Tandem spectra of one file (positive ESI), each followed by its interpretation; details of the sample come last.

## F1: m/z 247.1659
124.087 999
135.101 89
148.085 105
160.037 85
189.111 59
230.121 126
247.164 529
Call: Possibly a dimer of the ion at 124.087. Small ions: 135.101 C6H15O3+. Formula candidates: C11H23N2O4+ 0.12. Elutes at 484 s.

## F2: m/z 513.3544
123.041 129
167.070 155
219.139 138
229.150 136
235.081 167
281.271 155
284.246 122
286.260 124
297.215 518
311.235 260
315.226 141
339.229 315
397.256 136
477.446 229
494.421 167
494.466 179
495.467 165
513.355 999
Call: Best ion formula, uncertain: C32H49O5+. This scan alone may not settle the call. Much of the strong signal is not assigned to this ion. Elutes at 490 s.

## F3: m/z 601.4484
103.059 46
115.076 48 C6H11O2+
157.118 91
161.098 53
199.108 45
207.172 51 C14H23O+
271.173 46 C15H27O2S+
273.185 999 C18H25O2+
274.191 158
275.194 78
285.249 57
292.196 48
301.220 55 C17H33O2S+
311.257 446 C19H35O3+
347.229 154
583.437 437 C34H63O5S+ loss of H2O
584.440 249
601.449 230 precursor
Call: Best ion formula, uncertain: C34H65O6S+. Confidence 0.57. Elutes at 506 s.

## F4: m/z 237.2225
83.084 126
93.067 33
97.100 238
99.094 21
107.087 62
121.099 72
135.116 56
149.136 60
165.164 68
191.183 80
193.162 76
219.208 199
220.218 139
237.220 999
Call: Ion C16H29O+, likely [M+H]+ of C16H28O; structure open. Elutes at 489 s.

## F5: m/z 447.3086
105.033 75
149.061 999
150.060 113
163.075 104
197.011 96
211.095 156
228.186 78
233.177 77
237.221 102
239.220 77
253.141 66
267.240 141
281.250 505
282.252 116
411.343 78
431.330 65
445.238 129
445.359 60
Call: Ion formula C27H43O5+; adduct and structure open. This scan alone may not settle the call. Elutes at 506 s.

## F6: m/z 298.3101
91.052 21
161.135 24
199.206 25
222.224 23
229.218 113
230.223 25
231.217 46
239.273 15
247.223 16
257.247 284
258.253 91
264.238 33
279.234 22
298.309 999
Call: Best ion formula, uncertain: C19H40NO+. Elutes at 497 s.

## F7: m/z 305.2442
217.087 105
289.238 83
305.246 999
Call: Ion formula C18H34NaO2+; adduct and structure open. Another ion of the same compound would help confirm this. Elutes at 504 s.

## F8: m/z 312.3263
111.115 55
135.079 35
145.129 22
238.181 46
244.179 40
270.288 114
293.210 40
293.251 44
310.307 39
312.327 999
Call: Ion formula C20H42NO+; adduct and structure open. This scan alone may not settle the call. Elutes at 490 s.

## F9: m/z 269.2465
95.084 73
111.115 82
125.095 48 C8H13O+ loss of C9H20O
135.120 62
149.133 118
167.139 66
171.138 65 C10H19O2+ loss of C7H14
181.159 75 C12H21O+ loss of C5H12O
185.157 43
199.165 46
205.192 83
213.184 52 C13H25O2+ loss of C4H8
219.210 258 C16H27+ loss of CH6O2
223.204 153 C15H27O+ loss of C2H6O
224.209 53
237.219 441 C16H29O+ loss of CH4O
238.220 48
269.247 999 precursor
Call: Best ion formula, uncertain: C17H33O2+. This scan alone may not settle the call. Confidence 0.82. Elutes at 484 s.

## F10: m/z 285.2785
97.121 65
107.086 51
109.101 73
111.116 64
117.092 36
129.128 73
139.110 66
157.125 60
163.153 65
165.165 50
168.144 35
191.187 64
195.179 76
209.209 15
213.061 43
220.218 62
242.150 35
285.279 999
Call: Best ion formula, uncertain: C18H37O2+. Elutes at 492 s.

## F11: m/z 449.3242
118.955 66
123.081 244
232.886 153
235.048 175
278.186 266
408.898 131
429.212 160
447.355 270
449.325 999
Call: Best ion formula, uncertain: C25H46NaO5+. Another ion of the same compound would help confirm this. Elutes at 495 s.

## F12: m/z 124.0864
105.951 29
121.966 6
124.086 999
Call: Ion formula C6H10N3+; adduct and structure open. This scan alone may not settle the call. Elutes at 501 s.

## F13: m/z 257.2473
83.086 10 C6H11+ loss of C10H22O2
90.059 9
103.076 40 C5H11O2+ loss of C11H22
111.046 8
111.080 16 C7H11O+ loss of C9H22O
113.128 8
117.090 18 C6H13O2+ loss of C10H20
123.120 9
135.120 8
143.100 7
153.128 16
229.216 156 C14H29O2+ loss of C2H4
230.212 8
247.223 22
257.248 999 precursor
Call: [M+H]+ of C16H32O2; a weak lead is Ethyl myristate, CCCCCCCCCCCCCC(=O)OCC or something close to it. Class: Fatty Acyls. Confidence 0.65. Elutes at 493 s.
Candidates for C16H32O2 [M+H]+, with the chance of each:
  Ethyl myristate, CCCCCCCCCCCCCC(=O)OCC 43%
  Methyl pentadecanoate, CCCCCCCCCCCCCCC(=O)OC 4%
  not listed 53%

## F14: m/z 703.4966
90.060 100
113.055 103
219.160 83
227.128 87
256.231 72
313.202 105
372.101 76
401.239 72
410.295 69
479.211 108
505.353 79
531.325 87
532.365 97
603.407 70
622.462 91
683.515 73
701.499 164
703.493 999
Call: Best ion formula, uncertain: C36H72NaO11+. Another ion of the same compound would help confirm this. Elutes at 491 s.

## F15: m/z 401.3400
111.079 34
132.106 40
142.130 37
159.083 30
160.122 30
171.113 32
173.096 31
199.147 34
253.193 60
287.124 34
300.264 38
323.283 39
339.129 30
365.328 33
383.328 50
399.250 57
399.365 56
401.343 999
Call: Best ion formula, uncertain: C27H45O2+. Elutes at 489 s.

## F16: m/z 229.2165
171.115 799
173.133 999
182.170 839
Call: Best ion formula, uncertain: C14H29O2+. Elutes at 499 s.

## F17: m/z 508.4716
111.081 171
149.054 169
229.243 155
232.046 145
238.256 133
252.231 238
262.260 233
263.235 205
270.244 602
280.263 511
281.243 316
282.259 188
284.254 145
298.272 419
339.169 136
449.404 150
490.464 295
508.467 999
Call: Losses from the precursor: H2O to 490.464. Formula candidates: C32H62NO3+ 0.93. If right, neutral C32H61NO3, [M+H]+. If C32H62NO3+: peaks explained: 490.464 C32H60NO2+, 298.272 C18H36NO2+, 280.263 C18H34NO+, 270.244 C16H32NO2+, 263.235 C18H31O+, 252.231 C16H30NO+, 111.081 C7H11O+. Elutes at 504 s.

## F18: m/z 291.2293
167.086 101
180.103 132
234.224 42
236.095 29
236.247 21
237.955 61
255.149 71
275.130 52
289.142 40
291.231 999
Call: Ion formula C17H32NaO2+; adduct and structure open. Another ion of the same compound would help confirm this. Elutes at 486 s.

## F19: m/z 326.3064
89.058 101
95.085 290 C7H11+
109.099 175
131.112 90
159.140 66
173.156 107
197.226 104 C14H29+ loss of C6H11NO2
235.137 66
256.266 216
263.235 90 C18H31O+ loss of C2H9NO
267.132 78
267.268 494 C18H35O+ loss of C2H5NO
268.275 104
285.279 999 C18H37O2+ loss of C2H3N
286.279 151
303.285 276
324.144 144
324.181 93
Call: Best ion formula, uncertain: C20H40NO2+. Confidence 0.84. Elutes at 493 s.

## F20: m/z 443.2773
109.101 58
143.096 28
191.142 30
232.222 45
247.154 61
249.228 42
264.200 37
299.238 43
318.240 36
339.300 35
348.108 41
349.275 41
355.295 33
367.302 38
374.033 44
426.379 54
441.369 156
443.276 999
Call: Best ion formula, uncertain: C25H40NaO5+. Another ion of the same compound would help confirm this. Elutes at 497 s.

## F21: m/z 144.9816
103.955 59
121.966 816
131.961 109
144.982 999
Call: Likely inorganic or metal-containing ion. Confidence 0.80. Elutes at 503 s.

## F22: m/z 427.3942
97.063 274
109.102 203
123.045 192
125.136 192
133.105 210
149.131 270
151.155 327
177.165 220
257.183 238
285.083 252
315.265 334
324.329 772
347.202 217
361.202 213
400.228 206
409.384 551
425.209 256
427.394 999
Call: Best ion formula, uncertain: C30H51O+. Much of the strong signal is not assigned to this ion. Elutes at 491 s.

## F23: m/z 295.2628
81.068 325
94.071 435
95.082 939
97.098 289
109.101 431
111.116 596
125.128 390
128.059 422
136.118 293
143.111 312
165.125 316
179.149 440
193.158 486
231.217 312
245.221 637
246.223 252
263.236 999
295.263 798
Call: A weak lead: FA 18:2 methyl ester, C19H34O2, [M+H]+. Much of the strong signal is not assigned to this ion. Elutes at 496 s.

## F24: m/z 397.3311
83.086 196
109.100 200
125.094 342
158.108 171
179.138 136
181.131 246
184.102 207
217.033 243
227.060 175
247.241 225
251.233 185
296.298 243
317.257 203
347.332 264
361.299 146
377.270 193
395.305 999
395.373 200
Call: Ion formula C24H45O4+; adduct and structure open. This scan alone may not settle the call. Much of the strong signal is not assigned to this ion. Elutes at 488 s.

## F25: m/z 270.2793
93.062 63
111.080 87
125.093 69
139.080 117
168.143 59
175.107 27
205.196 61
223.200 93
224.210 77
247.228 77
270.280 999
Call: Best ion formula, uncertain: C17H36NO+. This scan alone may not settle the call. Elutes at 483 s.

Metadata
Species: Homo sapiens
Acquired on: maXis
Preparation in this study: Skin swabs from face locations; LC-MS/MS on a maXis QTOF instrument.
Treatment: Colgate facial cleanser
Material: facial skin swab
Time: day 14, 4 hours after use
Project: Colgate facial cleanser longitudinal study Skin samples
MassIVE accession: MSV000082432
